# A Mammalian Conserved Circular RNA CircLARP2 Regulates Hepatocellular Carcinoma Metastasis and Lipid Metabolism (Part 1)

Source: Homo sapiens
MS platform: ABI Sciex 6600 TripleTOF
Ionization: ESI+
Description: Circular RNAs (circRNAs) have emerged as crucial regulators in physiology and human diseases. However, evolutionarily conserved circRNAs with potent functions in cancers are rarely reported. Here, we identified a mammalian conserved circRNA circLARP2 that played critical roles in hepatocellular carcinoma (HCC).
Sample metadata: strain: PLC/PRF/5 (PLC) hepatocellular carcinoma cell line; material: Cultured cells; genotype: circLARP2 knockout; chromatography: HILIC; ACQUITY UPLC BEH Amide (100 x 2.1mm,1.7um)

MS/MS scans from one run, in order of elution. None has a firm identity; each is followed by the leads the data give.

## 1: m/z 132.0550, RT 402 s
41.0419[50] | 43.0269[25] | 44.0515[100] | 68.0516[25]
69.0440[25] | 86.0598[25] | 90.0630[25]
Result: No confident formula. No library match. The spectrum may be mixed.

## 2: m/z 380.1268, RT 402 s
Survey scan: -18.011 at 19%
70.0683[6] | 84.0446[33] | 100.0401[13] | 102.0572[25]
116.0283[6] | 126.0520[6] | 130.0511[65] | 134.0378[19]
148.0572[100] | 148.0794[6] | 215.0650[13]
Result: By mass alone: 100.0401 C4H6NO2+, 84.0446 C4H6NO+. Often a marker: 84.0446 (glutamate or glutamine fragment); isomers are possible. No confident formula. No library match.

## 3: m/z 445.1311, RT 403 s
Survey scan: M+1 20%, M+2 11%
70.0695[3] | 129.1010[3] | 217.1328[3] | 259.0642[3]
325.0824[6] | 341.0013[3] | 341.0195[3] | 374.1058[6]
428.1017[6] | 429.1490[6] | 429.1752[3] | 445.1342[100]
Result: Best ion formula, uncertain: C15H26KN4O9+. This ion alone may not settle the call.

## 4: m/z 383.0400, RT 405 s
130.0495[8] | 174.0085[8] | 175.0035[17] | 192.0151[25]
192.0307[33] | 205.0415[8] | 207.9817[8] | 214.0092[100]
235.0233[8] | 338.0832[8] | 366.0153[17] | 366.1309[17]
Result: Mass differences fit NH3 to 366.0153. Formula candidates: C15H12N4NaO5S+, score 0.11. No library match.

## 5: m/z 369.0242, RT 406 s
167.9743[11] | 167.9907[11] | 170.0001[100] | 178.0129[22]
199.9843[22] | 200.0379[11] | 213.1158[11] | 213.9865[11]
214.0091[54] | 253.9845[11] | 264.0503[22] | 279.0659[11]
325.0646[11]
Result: No confident formula. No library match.

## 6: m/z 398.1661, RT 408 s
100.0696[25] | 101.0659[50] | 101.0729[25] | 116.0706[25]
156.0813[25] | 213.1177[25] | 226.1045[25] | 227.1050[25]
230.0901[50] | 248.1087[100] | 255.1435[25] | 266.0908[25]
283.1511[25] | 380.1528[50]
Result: By mass alone: 156.0813 C11H10N+, 116.0706 C5H10NO2+. No confident formula. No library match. The spectrum may be mixed.

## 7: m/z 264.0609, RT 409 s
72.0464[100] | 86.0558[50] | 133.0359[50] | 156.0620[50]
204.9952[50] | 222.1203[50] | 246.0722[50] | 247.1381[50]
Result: Best ion formula, uncertain: C9H11N3NaO5+. This ion alone may not settle the call. Much of the strong signal is not assigned to this ion. The spectrum may be mixed.

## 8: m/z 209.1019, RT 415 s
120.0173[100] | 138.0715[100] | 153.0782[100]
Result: Best ion formula, uncertain: C9H13N4O2+. This ion alone may not settle the call. Much of the strong signal is not assigned to this ion.

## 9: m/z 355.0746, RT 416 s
74.0073[4] (C2H4NS+) | 76.0363[4] | 85.0381[11] (C3H5N2O+) | 92.0151[7]
107.9941[7] | 112.0369[6] | 113.0297[7] | 130.0510[36] (C5H8NO3+)
131.0465[56] (C4H7N2O3+) | 131.9892[6] | 136.0578[10] | 162.0250[9]
177.0355[100] | 179.0474[36] (C5H11N2O3S+) | 209.0123[6] | 211.0223[7]
235.0253[30] | 250.0915[7]
Result: Likely Cys-Gly disulfide, NC(CSSCC(N)C(=O)NCC(=O)O)C(=O)NCC(=O)O or a close isomer (C10H18N4O6S2, [M+H]+).
Structure candidates for C10H18N4O6S2 [M+H]+, most likely first: Cys-Gly disulfide, NC(CSSCC(N)C(=O)NCC(=O)O)C(=O)NCC(=O)O (72%); something else (28%)

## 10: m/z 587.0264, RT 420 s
70.0660[20] (C4H8N+) | 136.0563[20] | 200.9355[20] (C2H3O7P2+) | 296.9523[40]
329.0140[40] | 426.9689[40] | 426.9921[100] | 584.1360[40]
584.1632[60] | 584.1836[80] | 585.3321[20]
Result: Best ion formula, uncertain: C15H22N2NaO17P2+. The spectrum may be mixed.
Structure candidates for C15H22N2O17P2 [M+Na]+, most likely first: O=C1C(O)C(CO)OC(OP(=O)(O)OP(=O)(O)OCC2OC(n3ccc(=O)[nH]c3=O)C(O)C2O)C1O (22%); O=CC1OC(OP(=O)(O)OP(=O)(O)OCC2OC(n3ccc(=O)[nH]c3=O)C(O)C2O)C(O)C(O)C1O (10%); something else (68%)

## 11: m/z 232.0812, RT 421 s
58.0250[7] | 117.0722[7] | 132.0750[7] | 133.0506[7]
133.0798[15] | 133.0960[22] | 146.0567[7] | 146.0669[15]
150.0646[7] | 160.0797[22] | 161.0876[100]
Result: Best ion formula, uncertain: C9H14NO6+. This ion alone may not settle the call. Much of the strong signal is not assigned to this ion. The spectrum may be mixed.

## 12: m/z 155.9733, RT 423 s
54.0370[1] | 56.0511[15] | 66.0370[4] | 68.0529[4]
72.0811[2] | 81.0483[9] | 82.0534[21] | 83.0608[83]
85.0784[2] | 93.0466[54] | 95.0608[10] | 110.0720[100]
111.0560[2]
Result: No confident formula. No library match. The spectrum may be mixed.

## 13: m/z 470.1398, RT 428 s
295.0663[67] (C11H11N4O6+) | 295.0977[100] | 323.0865[67]
Result: [M+H]+ of C20H19N7O7; best candidate, uncertain: N=c1nc(O)c2nc(CN(C=O)c3ccc(C(=O)NC(CCC(=O)O)C(=O)O)cc3)cnc2[nH]1.
Structure candidates for C20H19N7O7 [M+H]+, most likely first: N=c1nc(O)c2nc(CN(C=O)c3ccc(C(=O)NC(CCC(=O)O)C(=O)O)cc3)cnc2[nH]1 (55%); something else (45%)

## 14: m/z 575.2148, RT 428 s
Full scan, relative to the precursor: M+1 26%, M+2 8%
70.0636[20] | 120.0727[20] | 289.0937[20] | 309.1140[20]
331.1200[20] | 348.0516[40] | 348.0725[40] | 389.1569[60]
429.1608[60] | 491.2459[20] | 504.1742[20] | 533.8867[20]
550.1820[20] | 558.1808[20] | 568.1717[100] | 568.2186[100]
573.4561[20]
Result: Mass differences fit C6H10O4 to 429.1608. By mass alone: 70.0636 C4H8N+. Often a marker: 70.0636 (proline immonium); isomers are possible. No confident formula. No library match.

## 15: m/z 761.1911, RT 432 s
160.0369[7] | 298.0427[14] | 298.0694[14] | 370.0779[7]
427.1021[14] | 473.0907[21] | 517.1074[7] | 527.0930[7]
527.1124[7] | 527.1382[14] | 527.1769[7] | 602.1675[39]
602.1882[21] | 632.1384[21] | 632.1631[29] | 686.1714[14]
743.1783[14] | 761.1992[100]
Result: Mass differences fit H2O to 743.1783. No confident formula. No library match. The spectrum may be mixed.

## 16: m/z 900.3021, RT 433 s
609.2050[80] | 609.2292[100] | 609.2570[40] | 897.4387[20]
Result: Likely folic acid, Nc1nc(=O)c2nc(CNc3ccc(C(=O)NC(CCC(=O)O)C(=O)O)cc3)cnc2[nH]1 (C19H19N7O6, [2M+NH4]+). This ion alone may not settle the call. The spectrum may be mixed.

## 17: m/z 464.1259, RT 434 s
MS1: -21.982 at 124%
70.0637[11] (C4H8N+) | 147.0826[11] | 156.0657[11] (C7H10NO3+) | 216.1257[11]
235.1225[11] | 261.1198[11] | 263.1105[11] | 289.0675[22]
289.0795[22] | 289.0986[11] | 295.0930[22] | 316.0780[11]
317.0706[100] | 317.0931[44] | 326.1476[11] | 335.0851[44] (C14H12N6NaO3+)
335.1031[22] | 418.1212[11] (C18H17N7NaO4+ (CH2O2 lost))
Result: [M+Na]+ of C19H19N7O6; best candidate, uncertain: folic acid, Nc1nc(=O)c2nc(CNc3ccc(C(=O)NC(CCC(=O)O)C(=O)O)cc3)cnc2[nH]1. Class: Carboxylic acids and derivatives.
Structure candidates for C19H19N7O6 [M+Na]+, most likely first: folic acid, Nc1nc(=O)c2nc(CNc3ccc(C(=O)NC(CCC(=O)O)C(=O)O)cc3)cnc2[nH]1 (67%); Nc1nc(N)c2nc(COc3ccc(C(=O)NC(CCC(=O)O)C(=O)O)cc3)cnc2n1 (5%); something else (28%)

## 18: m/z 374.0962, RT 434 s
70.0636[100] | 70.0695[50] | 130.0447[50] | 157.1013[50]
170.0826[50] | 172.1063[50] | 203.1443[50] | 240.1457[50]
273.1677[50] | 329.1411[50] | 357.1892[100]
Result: Best ion formula, uncertain: C12H21KN3O8+. This ion alone may not settle the call. The spectrum may be mixed.

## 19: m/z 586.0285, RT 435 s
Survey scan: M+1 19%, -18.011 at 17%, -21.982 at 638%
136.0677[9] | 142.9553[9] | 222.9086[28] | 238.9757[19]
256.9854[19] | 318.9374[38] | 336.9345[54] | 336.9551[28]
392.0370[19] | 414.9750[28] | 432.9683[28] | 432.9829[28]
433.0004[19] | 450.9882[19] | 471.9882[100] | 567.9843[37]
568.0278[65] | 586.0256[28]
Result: Reads as inorganic or metal-containing ion.

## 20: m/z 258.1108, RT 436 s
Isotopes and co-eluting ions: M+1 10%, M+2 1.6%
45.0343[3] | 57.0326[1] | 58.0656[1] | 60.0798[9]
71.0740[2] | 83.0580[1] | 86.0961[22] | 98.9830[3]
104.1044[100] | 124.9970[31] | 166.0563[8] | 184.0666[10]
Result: Best ion formula, uncertain: C8H21NO6P+. This spectrum alone may not be enough to confirm it. Much of the strong signal is not assigned to this ion.

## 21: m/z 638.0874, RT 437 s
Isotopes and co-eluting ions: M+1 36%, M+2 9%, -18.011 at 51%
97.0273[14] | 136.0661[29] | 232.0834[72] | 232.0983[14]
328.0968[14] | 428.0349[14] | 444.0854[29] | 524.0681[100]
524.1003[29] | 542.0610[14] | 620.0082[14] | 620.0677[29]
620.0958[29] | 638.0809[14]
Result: Formula candidates: C33H21NO11P+, score 0.15. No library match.

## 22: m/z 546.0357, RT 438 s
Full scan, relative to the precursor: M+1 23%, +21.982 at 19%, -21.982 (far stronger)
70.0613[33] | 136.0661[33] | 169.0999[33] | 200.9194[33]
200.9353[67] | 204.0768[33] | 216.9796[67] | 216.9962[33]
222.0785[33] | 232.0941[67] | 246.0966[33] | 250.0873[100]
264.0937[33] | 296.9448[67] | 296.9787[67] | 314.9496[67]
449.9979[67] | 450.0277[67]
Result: Best ion formula, uncertain: C15H19N5NaO12P2+. This ion alone may not settle the call.

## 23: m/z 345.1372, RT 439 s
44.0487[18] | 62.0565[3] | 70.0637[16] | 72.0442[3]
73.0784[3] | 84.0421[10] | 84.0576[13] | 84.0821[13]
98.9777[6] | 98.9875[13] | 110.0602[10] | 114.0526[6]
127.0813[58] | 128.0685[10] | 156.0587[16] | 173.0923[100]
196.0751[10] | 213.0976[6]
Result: By mass alone: 84.0821 C5H10N+, 70.0637 C4H8N+, 44.0487 C2H6N+. Often a marker: 70.0637 (proline immonium); isomers are possible. No confident formula. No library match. The spectrum may be mixed.

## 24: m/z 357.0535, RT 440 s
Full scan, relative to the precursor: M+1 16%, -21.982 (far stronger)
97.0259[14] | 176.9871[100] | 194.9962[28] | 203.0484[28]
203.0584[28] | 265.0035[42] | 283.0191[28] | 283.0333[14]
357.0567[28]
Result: Ion formula C9H19NaO11P+; adduct and structure open. This ion alone may not settle the call.

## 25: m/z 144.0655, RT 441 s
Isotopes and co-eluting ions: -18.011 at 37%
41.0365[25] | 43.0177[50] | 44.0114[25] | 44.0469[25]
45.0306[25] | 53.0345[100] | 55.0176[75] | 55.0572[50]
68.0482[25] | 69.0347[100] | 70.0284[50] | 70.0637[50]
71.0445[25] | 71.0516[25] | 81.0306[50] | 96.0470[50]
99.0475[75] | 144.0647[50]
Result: Best ion formula, uncertain: C6H10NO3+. Much of the strong signal is not assigned to this ion.
